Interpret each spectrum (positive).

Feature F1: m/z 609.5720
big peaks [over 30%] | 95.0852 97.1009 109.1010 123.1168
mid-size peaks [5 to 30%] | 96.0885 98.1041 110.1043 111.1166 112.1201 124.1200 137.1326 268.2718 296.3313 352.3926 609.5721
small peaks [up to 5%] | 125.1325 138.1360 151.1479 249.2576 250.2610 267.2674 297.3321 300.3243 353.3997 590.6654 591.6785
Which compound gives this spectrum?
Tentative composition C39H75O4+. What was isolated is the M+2 isotope of that ion. RT 65.4 min.

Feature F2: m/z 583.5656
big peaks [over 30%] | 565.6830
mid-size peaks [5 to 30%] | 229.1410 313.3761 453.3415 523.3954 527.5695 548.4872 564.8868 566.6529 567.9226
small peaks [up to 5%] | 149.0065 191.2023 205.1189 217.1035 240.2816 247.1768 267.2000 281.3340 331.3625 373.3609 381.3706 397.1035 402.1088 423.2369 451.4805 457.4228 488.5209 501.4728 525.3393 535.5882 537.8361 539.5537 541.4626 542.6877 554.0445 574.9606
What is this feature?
Tentative composition C37H75O4+. This scan alone may not settle the call. Much of the strong signal is not assigned to this ion. RT 65.4 min.

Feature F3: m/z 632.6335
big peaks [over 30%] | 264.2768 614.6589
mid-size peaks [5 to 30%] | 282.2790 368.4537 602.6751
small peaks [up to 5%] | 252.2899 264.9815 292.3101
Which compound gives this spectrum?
Composition C42H82NO2+; not identified further. This scan alone may not settle the call. Much of the strong signal is not assigned to this ion. RT 65.5 min.

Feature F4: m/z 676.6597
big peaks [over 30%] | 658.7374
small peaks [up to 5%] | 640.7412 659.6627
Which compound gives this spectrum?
Composition C44H86NO3+; not identified further. This scan alone may not settle the call. Much of the strong signal is not assigned to this ion. RT 65.6 min.

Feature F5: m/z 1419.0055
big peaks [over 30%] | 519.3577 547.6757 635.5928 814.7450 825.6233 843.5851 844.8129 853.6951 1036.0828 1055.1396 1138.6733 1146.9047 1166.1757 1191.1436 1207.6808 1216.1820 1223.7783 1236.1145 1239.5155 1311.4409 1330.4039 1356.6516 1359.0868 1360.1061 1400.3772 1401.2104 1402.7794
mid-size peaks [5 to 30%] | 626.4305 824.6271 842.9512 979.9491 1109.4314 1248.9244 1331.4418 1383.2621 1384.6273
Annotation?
Tentative composition C77H146NO17P2+. Much of the strong signal is not assigned to this ion. RT 65.6 min.

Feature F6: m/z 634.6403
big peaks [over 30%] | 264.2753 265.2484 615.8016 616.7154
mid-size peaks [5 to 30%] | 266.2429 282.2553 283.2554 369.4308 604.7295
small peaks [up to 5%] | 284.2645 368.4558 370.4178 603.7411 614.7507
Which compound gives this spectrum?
Tentative composition C42H82NO2+. What was isolated is the M+2 isotope of that ion. RT 65.7 min.

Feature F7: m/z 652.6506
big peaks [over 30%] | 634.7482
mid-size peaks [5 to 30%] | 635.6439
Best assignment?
Tentative composition C42H84NO3+. What was isolated is the M+2 isotope of that ion. RT 65.7 min.

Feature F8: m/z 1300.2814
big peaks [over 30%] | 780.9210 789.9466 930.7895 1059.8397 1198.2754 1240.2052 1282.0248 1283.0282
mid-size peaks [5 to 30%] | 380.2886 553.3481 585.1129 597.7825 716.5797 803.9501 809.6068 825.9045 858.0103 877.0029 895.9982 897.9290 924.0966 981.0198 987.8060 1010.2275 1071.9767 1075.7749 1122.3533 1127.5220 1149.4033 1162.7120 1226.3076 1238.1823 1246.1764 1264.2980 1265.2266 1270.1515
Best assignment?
Tentative composition C84H167N2O6+. Another ion of the same compound would help confirm this. RT 65.7 min.

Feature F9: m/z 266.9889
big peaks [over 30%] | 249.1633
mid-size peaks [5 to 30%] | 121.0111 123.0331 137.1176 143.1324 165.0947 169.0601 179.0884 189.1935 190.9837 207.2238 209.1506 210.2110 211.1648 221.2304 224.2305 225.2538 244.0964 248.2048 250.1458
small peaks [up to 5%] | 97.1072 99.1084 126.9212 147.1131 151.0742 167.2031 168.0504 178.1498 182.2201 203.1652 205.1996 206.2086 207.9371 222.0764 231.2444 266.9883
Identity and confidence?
Reads as inorganic or metal-containing ion. This scan alone may not settle the call. RT 65.9 min.

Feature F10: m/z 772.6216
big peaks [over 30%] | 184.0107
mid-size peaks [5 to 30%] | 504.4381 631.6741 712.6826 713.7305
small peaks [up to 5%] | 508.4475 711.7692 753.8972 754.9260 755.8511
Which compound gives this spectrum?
Tentative composition C44H87NO7P+. Much of the strong signal is not assigned to this ion. RT 66.2 min.

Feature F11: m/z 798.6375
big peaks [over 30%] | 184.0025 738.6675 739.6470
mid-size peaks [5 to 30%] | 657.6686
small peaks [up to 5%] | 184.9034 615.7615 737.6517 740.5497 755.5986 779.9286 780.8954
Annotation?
Tentative composition C46H89NO7P+. RT 66.3 min.

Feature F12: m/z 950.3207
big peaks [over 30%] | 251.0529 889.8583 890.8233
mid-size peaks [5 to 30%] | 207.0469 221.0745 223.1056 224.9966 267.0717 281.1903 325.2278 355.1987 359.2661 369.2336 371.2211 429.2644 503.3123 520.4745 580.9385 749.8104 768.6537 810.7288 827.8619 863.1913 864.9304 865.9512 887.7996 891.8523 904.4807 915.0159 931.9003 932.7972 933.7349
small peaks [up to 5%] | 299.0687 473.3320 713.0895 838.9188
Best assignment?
Reads as siloxane background ion. This scan alone may not settle the call. RT 66.3 min.

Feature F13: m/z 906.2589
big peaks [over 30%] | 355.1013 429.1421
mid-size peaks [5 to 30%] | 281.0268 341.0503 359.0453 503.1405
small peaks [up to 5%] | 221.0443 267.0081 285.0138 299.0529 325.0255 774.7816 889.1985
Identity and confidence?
Reads as siloxane background ion. This scan alone may not settle the call. RT 66.4 min.

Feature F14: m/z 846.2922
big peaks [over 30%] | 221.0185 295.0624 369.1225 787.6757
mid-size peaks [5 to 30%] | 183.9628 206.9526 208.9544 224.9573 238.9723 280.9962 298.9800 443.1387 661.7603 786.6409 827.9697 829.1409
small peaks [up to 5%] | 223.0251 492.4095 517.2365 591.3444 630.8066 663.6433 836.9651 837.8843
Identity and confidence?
Reads as siloxane background ion. This scan alone may not settle the call. RT 66.5 min.

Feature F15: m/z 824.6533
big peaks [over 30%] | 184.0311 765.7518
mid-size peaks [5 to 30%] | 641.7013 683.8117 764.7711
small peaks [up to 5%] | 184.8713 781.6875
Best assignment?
Tentative composition C48H91NO7P+. Much of the strong signal is not assigned to this ion. RT 66.6 min.

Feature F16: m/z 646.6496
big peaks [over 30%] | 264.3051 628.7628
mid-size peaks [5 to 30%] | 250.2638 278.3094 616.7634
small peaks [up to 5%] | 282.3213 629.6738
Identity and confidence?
Composition C43H84NO2+; not identified further. This scan alone may not settle the call. Much of the strong signal is not assigned to this ion. RT 66.6 min.

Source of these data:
Sample origin: Homo sapiens
Mass spectrometer: LTQ Orbitrap Velos
Study design: Primary human lung fibroblasts were infected with recombinant MERS coronavirus (icMERS-CoV) or mock-infected, and cells were collected over a 0 to 48 h time course for lipidomics. The design compares infected with time-matched mock cells, with five replicates per condition.
Sample: time: 48 h; treatment: mock infection (no virus); method: lipidomics LC-MS/MS, positive mode, HSS T3, LTQ Orbitrap Velos; material: primary lung fibroblasts
Project: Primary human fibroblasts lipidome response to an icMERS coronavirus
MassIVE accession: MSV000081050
